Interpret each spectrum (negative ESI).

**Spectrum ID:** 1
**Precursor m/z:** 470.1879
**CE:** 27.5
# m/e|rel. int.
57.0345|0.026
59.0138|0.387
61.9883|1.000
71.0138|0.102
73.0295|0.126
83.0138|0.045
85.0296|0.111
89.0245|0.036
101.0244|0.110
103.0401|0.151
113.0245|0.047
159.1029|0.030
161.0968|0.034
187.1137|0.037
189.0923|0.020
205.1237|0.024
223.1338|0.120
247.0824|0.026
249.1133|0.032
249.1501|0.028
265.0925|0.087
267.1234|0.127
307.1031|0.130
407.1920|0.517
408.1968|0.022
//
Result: Small ions: 103.0401 C4H7O3-, 101.0244 C4H5O3-, 85.0296 C4H5O2-, 73.0295 C3H5O2-, 71.0138 C3H3O2-, 59.0138 C2H3O2-.

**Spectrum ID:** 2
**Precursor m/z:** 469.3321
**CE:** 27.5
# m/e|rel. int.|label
85.0658|0.006|C5H9O-
97.0658|0.011|C6H9O-
137.0968|0.012|C9H13O-
207.1753|0.009|C14H23O-
261.1863|0.012|C17H25O2-
277.2173|0.007|C18H29O2- loss of C12H16O2
407.2928|0.019|
423.3285|0.010|C29H43O2- loss of CH2O2
469.3318|1.000|C30H45O4- precursor
//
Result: Ion formula C30H45O4-; adduct and structure open. Likely class: Prenol lipids. (p = 1.00).

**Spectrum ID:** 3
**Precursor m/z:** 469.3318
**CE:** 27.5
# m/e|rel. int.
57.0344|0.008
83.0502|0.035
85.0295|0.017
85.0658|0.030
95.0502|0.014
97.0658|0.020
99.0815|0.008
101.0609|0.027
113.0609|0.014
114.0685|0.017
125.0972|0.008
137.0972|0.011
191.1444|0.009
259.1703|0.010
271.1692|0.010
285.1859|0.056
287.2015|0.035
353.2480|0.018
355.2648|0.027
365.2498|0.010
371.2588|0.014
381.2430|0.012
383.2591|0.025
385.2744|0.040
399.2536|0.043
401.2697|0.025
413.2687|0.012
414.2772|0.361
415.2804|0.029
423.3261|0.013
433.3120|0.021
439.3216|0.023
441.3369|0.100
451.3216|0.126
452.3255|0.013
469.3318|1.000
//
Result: Ion formula C30H45O4-; adduct and structure open.

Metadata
Source given for the study: Melia azedarach
Mass spectrometer: Q Exactive
Project: Reference metabolome of Melia azedarach, several tissues, redundant spectra removed
